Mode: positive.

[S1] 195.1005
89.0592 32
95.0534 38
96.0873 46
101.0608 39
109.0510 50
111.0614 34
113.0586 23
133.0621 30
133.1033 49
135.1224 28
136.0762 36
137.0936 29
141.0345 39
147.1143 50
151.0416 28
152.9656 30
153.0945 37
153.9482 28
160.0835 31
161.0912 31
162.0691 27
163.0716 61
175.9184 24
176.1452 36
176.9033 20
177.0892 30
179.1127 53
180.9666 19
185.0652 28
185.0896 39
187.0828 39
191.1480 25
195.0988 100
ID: Best ion formula, uncertain: C9H16NaO3+. This scan alone may not settle the call. Some main peaks are unassigned, so the spectrum may be mixed. RT 3.6 min.

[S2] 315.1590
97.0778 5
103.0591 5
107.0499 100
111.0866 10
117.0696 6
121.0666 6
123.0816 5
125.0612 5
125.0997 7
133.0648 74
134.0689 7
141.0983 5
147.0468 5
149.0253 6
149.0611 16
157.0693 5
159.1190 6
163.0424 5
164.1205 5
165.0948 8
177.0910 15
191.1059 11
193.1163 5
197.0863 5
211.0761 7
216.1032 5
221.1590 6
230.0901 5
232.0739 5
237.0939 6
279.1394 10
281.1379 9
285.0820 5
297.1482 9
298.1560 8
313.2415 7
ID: Likely formula C19H22O4 ([M+H]+, ion C19H23O4+). RT 3.5 min.
Peaks: 107.0499 = C7H7O+; 117.0696 = C9H9+; 133.0648 = C9H9O+; 177.0910 = C11H13O2+; 191.1059 = C12H15O2+; 211.0761 = C14H11O2+; 279.1394 = C19H19O2+ (2 H2O lost); 297.1482 = C19H21O3+ (H2O lost)

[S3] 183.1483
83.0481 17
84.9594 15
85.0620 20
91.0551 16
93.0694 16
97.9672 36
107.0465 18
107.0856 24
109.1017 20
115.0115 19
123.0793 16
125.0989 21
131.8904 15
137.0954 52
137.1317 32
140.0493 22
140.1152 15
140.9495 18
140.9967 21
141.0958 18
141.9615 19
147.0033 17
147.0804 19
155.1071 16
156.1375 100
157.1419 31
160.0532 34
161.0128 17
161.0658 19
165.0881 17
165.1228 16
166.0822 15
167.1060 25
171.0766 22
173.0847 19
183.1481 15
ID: Best ion formula, uncertain: C10H19N2O+. This scan alone may not settle the call. Some main peaks are unassigned, so the spectrum may be mixed. RT 3.6 min.

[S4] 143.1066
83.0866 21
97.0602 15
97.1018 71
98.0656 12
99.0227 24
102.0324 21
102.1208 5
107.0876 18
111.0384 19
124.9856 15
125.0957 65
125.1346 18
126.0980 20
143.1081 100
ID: Composition C8H15O2+; not identified further. This scan alone may not settle the call. RT 3.5 min.

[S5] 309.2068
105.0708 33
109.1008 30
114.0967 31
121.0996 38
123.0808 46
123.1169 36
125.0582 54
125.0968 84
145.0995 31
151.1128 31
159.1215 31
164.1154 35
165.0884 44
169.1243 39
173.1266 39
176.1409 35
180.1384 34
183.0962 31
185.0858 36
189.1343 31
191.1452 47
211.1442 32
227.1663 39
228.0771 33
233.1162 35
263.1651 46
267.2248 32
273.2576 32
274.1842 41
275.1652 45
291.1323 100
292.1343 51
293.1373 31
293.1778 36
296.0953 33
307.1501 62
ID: Composition C18H29O4+; not identified further. This scan alone may not settle the call. Some main peaks are unassigned, so the spectrum may be mixed. RT 3.5 min.

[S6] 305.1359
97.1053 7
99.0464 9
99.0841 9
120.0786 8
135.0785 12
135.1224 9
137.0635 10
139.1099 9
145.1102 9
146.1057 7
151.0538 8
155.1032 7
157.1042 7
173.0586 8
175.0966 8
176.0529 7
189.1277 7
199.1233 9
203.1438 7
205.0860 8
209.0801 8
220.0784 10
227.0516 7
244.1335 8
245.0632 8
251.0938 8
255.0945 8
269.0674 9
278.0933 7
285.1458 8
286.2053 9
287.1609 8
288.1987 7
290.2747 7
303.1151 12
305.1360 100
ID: Best ion formula, uncertain: C15H22NaO5+. RT 3.6 min.

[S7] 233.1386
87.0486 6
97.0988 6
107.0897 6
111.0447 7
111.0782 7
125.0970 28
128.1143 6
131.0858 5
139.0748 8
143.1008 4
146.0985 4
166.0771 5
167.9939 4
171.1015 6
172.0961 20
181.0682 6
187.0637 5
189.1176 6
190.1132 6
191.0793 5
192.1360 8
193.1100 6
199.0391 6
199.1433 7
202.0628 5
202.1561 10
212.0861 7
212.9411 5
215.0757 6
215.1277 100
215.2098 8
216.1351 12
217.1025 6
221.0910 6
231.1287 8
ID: Best ion formula, uncertain: C11H21O5+. RT 3.5 min.
Peaks: 111.0447 = C6H7O2+; 125.0970 = C8H13O+; 131.0858 = C10H11+; 139.0748 = C8H11O2+ (C3H10O3 lost); 171.1015 = C9H15O3+ (C2H6O2 lost); 215.1277 = C11H19O4+ (H2O lost)
Possible structures for C11H20O5 [M+H]+ (probability): 3-(2-hydroxyethoxycarbonyl)-2-propylpentanoic acid, CCCC(C(=O)O)C(CC)C(=O)OCCO (20%); 2-ethyl-3-(2-hydroxyethoxycarbonyl)hexanoic acid, CCCC(C(=O)OCCO)C(CC)C(=O)O (12%); 2-(2-hydroxyoctanoyloxy)propanoic acid, CCCCCCC(O)C(=O)OC(C)C(=O)O (6%); something else (62%)

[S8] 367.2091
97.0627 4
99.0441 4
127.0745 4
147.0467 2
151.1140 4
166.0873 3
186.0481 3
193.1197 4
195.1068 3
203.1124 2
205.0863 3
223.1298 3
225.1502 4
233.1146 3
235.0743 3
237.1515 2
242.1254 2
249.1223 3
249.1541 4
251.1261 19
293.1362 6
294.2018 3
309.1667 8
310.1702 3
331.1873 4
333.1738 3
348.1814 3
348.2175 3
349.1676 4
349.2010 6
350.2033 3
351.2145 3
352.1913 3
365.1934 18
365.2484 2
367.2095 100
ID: Best ion formula, uncertain: C18H32NaO6+. RT 3.6 min.

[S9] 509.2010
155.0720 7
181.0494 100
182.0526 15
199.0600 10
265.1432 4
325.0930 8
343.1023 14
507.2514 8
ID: Best ion formula, uncertain: C25H33O11+. This scan alone may not settle the call. RT 3.5 min.
Peaks: 181.0494 = C9H9O4+; 199.0600 = C9H11O5+; 265.1432 = C15H21O4+; 325.0930 = C15H17O8+; 343.1023 = C15H19O9+

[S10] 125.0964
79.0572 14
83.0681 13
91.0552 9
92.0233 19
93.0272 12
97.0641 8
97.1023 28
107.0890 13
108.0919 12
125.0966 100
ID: Composition C8H13O+; not identified further. This scan alone may not settle the call. RT 3.6 min.

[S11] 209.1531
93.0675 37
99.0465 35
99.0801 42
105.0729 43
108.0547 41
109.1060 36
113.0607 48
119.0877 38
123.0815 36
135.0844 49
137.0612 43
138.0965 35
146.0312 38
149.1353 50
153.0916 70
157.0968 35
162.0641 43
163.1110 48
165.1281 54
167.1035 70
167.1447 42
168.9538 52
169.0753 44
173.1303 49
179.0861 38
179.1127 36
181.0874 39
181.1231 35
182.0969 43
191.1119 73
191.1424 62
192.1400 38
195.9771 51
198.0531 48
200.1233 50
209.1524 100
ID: Best ion formula, uncertain: C13H21O2+. Some main peaks are unassigned, so the spectrum may be mixed. RT 3.6 min.

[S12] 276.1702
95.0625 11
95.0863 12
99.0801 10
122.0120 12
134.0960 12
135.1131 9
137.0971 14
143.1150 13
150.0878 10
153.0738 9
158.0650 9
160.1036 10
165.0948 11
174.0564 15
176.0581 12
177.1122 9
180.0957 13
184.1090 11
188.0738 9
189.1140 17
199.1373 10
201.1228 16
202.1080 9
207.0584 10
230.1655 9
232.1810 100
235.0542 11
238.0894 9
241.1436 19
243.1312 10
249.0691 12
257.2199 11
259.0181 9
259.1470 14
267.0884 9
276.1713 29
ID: Likely formula C15H21N3O2 ([M+H]+, ion C15H22N3O2+). This scan alone may not settle the call. RT 3.5 min.
Peaks: 95.0863 = C7H11+; 99.0801 = C6H11O+; 134.0960 = C9H12N+; 135.1131 = C5H15N2O2+; 137.0971 = C9H13O+; 176.0581 = C9H8N2O2+•; 184.1090 = C8H14N3O2+ (C7H8 lost); 189.1140 = C12H15NO+•; 230.1655 = C14H20N3+ (CH2O2 lost); 232.1810 = C14H22N3+ (CO2 lost); 276.1713 = precursor

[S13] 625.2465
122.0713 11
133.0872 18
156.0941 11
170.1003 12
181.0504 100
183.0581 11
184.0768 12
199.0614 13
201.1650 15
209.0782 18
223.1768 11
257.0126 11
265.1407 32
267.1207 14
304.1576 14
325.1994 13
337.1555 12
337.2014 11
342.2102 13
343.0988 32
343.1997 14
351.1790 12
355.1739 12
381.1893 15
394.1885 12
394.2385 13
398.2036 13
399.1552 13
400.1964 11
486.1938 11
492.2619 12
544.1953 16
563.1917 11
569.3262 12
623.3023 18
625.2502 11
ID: Best ion formula, uncertain: C30H41O14+. This scan alone may not settle the call. RT 3.6 min.

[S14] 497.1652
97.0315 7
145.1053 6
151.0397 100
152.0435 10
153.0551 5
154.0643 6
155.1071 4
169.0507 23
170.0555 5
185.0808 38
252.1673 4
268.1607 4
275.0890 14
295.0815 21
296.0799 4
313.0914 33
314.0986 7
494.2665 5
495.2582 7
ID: Likely formula C23H28O12 ([M+H]+, ion C23H29O12+). This scan alone may not settle the call. RT 3.5 min.
Peaks: 151.0397 = C8H7O3+; 153.0551 = C8H9O3+; 155.1071 = C9H15O2+; 185.0808 = C9H13O4+; 295.0815 = C14H15O7+; 313.0914 = C14H17O8+
Possible structures for C23H28O12 [M+H]+ (probability): COc1cc(C(=O)OCC2OC(Oc3cc(OC)c(OC)c(OC)c3)C(O)C(O)C2O)ccc1O (15%); something else (85%)

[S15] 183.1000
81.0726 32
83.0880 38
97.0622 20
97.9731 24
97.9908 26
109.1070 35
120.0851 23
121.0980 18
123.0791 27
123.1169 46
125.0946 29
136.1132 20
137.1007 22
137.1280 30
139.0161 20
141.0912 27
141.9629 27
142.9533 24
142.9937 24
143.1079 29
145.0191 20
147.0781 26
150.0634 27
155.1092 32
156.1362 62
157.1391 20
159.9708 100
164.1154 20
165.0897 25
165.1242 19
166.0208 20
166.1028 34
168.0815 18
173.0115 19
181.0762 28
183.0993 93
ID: Losses from the precursor: H2O to 165.0897, 2 H2O to 147.0781, C2H4O2 to 123.0791. Fragments with one fitting formula: 123.1169 C9H15+. RT 3.6 min.

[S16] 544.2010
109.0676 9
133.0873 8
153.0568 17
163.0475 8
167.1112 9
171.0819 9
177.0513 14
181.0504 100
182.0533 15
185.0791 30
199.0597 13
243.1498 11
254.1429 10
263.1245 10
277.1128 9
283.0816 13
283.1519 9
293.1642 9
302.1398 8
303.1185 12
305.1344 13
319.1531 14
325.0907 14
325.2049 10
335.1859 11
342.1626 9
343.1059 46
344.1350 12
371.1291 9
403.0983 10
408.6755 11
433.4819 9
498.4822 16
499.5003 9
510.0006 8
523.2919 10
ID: Best ion formula, uncertain: C24H34NO13+. RT 3.5 min.
Peaks: 153.0568 = C11H7N+•; 181.0504 = C9H9O4+; 199.0597 = C9H11O5+; 283.0816 = C13H15O7+; 302.1398 = C17H20NO4+; 319.1531 = C18H23O5+; 325.0907 = C15H17O8+; 325.2049 = C21H27NO2+•; 335.1859 = C19H27O5+; 344.1350 = C15H22NO8+
Possible structures for C24H30O13 [M+NH4]+ (probability): COc1cc(C(=O)OCC2OC(Oc3cc(OC)c(OC)c(OC)c3)C(O)C(O)C2O)cc(OC)c1O (18%); something else (82%)

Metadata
Organism: Homo sapiens
MS platform: maXis
Preparation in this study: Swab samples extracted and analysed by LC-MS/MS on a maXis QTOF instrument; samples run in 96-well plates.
Material: skin of right hand
Title: Amazon skin and environmental samples
